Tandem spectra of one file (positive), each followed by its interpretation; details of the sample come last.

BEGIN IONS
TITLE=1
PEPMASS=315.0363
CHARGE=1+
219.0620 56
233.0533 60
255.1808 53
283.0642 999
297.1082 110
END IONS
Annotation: Reads as inorganic or metal-containing ion. A better scan would help confirm this. Confidence 0.78. Elutes at 2.6 min.

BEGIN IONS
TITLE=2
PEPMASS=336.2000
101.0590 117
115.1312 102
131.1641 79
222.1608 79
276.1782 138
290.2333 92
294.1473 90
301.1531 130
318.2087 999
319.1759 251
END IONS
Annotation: Mass differences fit C2H4O2 to 276.1782. Elutes at 2.1 min.

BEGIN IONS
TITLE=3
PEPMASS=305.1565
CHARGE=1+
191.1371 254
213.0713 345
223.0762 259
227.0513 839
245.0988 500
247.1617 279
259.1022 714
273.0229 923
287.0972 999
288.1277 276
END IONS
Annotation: Best ion formula, uncertain: C12H26NaO7+. This ion alone may not settle the call. Elutes at 2.6 min.

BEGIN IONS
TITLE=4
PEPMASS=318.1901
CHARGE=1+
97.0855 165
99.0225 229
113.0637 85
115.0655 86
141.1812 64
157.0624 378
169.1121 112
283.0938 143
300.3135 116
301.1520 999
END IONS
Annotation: Best ion formula, uncertain: C15H28NO6+. A better scan would help confirm this. Elutes at 0.6 min.

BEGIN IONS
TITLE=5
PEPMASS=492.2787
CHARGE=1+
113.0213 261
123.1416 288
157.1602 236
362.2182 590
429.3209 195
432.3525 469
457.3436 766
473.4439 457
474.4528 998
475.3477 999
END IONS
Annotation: Composition C23H42NO10+; not identified further. A better scan would help confirm this. Some main peaks are unassigned, so the spectrum may be mixed. Elutes at 1.5 min.

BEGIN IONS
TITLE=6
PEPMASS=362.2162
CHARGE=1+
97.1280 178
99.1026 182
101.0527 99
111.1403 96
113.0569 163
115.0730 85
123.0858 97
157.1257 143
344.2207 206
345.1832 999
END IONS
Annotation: Composition C17H32NO7+; not identified further. A better scan would help confirm this. Some main peaks are unassigned, so the spectrum may be mixed. Elutes at 1.0 min.

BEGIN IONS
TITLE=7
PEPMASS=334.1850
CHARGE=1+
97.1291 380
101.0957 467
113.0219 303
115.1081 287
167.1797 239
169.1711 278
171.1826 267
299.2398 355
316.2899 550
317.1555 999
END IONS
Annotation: Composition C15H28NO7+; not identified further. A better scan would help confirm this. Elutes at 2.2 min.

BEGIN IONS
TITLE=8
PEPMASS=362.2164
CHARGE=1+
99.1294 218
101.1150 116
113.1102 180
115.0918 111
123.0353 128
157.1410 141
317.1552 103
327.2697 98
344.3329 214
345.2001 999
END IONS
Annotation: Composition C17H32NO7+; not identified further. A better scan would help confirm this. Some main peaks are unassigned, so the spectrum may be mixed. Elutes at 1.4 min.

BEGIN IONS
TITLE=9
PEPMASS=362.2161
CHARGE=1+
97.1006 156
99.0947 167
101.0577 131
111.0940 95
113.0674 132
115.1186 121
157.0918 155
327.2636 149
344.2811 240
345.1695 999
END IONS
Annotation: Composition C17H32NO7+; not identified further. A better scan would help confirm this. Some main peaks are unassigned, so the spectrum may be mixed. Elutes at 0.2 min.

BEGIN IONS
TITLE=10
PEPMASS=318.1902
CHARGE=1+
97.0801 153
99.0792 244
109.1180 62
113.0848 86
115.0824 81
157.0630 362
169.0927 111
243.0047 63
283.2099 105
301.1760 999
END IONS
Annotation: Composition C15H28NO6+; not identified further. A better scan would help confirm this. Some main peaks are unassigned, so the spectrum may be mixed. Elutes at 2.0 min.

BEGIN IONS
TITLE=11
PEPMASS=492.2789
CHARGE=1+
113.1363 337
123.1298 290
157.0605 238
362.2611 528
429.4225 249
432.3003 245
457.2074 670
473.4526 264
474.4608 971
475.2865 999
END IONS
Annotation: Composition C23H42NO10+; not identified further. A better scan would help confirm this. Some main peaks are unassigned, so the spectrum may be mixed. Elutes at 2.1 min.

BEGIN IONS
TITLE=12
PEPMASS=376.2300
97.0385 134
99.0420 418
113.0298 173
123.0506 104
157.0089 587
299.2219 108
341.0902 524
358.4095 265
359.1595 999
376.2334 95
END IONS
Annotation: Unknown. Elutes at 1.1 min.

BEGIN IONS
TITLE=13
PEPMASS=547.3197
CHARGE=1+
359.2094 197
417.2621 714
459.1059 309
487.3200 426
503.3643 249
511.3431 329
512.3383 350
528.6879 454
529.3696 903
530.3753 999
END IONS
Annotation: Mass differences fit HCl to 511.3431. Elutes at 1.7 min.

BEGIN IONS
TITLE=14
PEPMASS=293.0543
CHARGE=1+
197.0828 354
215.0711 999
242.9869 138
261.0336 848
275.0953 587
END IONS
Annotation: Reads as inorganic or metal-containing ion. A better scan would help confirm this. Confidence 0.78. Elutes at 2.3 min.

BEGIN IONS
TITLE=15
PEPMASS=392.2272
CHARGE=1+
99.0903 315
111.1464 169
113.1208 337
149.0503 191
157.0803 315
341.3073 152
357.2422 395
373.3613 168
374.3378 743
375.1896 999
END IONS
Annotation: Best ion formula, uncertain: C19H30N5O4+. A better scan would help confirm this. Elutes at 1.9 min.

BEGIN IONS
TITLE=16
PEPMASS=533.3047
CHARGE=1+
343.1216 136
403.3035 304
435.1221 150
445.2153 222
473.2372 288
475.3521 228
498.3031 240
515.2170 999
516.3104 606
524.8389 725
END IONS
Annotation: Unassigned. Elutes at 0.2 min.

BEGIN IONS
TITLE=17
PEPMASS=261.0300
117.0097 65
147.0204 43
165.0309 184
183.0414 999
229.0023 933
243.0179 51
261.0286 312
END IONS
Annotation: Reads as metal adduct ion. Confidence 0.72. Elutes at 2.4 min.

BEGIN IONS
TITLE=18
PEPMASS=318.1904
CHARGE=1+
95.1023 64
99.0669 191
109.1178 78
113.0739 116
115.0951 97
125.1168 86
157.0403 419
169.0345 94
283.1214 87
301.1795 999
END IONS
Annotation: Composition C15H28NO6+; not identified further. A better scan would help confirm this. Some main peaks are unassigned, so the spectrum may be mixed. Elutes at 2.4 min.

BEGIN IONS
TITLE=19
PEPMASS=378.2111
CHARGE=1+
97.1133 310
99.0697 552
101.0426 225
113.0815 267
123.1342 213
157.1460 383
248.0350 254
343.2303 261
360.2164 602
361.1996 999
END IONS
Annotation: Low-mass fragments fit 113.0815 C4H9N4+. Elutes at 0.0 min.

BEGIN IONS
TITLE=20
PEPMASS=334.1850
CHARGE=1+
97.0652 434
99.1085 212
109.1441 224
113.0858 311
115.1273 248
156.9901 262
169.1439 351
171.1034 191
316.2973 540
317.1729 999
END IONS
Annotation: Low-mass fragments fit 169.1439 C8H17N4+, 97.0652 C6H9O+. Elutes at 1.0 min.

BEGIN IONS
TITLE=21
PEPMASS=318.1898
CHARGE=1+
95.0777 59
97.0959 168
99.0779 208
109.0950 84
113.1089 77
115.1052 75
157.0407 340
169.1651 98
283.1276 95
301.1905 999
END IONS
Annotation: Composition C15H28NO6+; not identified further. A better scan would help confirm this. Elutes at 0.1 min.

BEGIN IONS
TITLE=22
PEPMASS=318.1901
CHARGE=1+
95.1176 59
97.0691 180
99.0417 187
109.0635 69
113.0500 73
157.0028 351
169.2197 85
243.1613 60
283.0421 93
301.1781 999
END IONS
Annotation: Composition C15H28NO6+; not identified further. A better scan would help confirm this. Some main peaks are unassigned, so the spectrum may be mixed. Elutes at 1.6 min.

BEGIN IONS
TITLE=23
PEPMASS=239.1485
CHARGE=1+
123.0800 40 C8H11O+
133.0857 999 C6H13O3+ from *CCOCCOCCO
151.0962 86 C6H15O4+ from *OCCOCCOCCO
177.1117 118 C8H17O4+ from *CCOCCOCCOCCO
179.1063 34
181.0857 46
193.1218 49
195.1225 76 C8H19O5+
221.1166 52
239.1479 214 precursor
END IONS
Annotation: [M+H]+ of C10H22O6, probably pentaethylene glycol, OCCOCCOCCOCCOCCO. Confidence 0.89. Elutes at 2.5 min.
Structure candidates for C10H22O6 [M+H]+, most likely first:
- pentaethylene glycol, OCCOCCOCCOCCOCCO 0.89
- not listed 0.11

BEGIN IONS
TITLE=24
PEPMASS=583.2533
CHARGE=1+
295.1320 80 C19H19O3+
296.1245 87 C13H18N3O5+
297.1564 999
299.1428 92 C22H19O+
509.2861 58
523.3044 50
538.3273 156
539.3173 107
565.3486 142
566.2966 95
END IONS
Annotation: Best ion formula, uncertain: C33H35N4O6+. A better scan would help confirm this. Confidence 0.89. Elutes at 2.3 min.

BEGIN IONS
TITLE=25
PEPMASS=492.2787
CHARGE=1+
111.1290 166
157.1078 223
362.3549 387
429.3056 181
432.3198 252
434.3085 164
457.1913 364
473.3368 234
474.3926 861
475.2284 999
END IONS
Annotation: Low-mass fragments fit 157.1078 C6H13N4O+. Elutes at 0.6 min.

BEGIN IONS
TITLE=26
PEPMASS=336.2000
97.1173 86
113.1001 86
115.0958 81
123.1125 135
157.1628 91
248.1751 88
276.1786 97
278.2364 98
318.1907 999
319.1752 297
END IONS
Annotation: Formula candidates: C15H30NO7+ (score 0.57, explains 27%). If right, neutral C15H29NO7, [M+H]+. Assuming C15H30NO7+: fragment formulas: 319.1752 C15H27O7+, 318.1907 C15H28NO6+. Mass differences fit H2O to 318.1907. Elutes at 1.0 min.

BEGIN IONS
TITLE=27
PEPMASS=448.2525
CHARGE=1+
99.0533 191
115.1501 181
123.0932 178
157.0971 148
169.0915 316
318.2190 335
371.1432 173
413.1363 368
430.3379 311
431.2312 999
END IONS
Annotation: Low-mass fragments fit 157.0971 C7H13N2O2+. Elutes at 1.5 min.

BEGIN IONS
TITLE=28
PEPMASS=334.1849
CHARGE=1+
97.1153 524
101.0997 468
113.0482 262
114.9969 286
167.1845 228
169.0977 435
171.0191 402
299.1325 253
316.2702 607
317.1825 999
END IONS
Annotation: Not annotated. Elutes at 0.2 min.

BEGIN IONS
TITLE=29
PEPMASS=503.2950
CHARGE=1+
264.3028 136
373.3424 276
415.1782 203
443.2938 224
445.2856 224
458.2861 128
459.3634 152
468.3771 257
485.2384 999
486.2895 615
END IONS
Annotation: Best ion formula, uncertain: C27H44NaO7+. A better scan would help confirm this. Some main peaks are unassigned, so the spectrum may be mixed. Elutes at 0.3 min.

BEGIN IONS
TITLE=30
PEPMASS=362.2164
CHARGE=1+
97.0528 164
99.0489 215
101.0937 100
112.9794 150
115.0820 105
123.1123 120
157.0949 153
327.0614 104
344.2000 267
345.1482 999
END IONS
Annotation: Composition C17H32NO7+; not identified further. A better scan would help confirm this. Some main peaks are unassigned, so the spectrum may be mixed. Elutes at 2.0 min.

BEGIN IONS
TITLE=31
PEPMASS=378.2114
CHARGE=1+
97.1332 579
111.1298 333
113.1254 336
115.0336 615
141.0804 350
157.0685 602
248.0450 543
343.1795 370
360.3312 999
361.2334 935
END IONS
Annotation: Composition C17H32NO8+; not identified further. A better scan would help confirm this. Some main peaks are unassigned, so the spectrum may be mixed. Elutes at 1.0 min.

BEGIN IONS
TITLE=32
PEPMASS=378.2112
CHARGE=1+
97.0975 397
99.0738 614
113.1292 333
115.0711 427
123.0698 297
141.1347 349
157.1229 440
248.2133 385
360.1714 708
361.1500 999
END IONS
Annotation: Best ion formula, uncertain: C17H32NO8+. A better scan would help confirm this. Some main peaks are unassigned, so the spectrum may be mixed. Elutes at 1.4 min.

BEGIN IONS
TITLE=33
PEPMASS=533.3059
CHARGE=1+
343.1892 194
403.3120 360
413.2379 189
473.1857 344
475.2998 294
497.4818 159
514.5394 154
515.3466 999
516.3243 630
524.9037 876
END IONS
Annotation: Best ion formula, uncertain: C26H41N6O6+. This ion alone may not settle the call. Some main peaks are unassigned, so the spectrum may be mixed. Elutes at 1.5 min.

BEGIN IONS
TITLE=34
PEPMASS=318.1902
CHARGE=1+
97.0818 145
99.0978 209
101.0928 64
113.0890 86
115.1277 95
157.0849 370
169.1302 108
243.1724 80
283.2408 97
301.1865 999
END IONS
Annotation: Composition C15H28NO6+; not identified further. A better scan would help confirm this. Elutes at 1.2 min.

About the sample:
Source: Homo sapiens
Acquired on: LTQ Velos ETD
Material: blood plasma
Method: LC-MS/MS lipidomics, positive mode
Project: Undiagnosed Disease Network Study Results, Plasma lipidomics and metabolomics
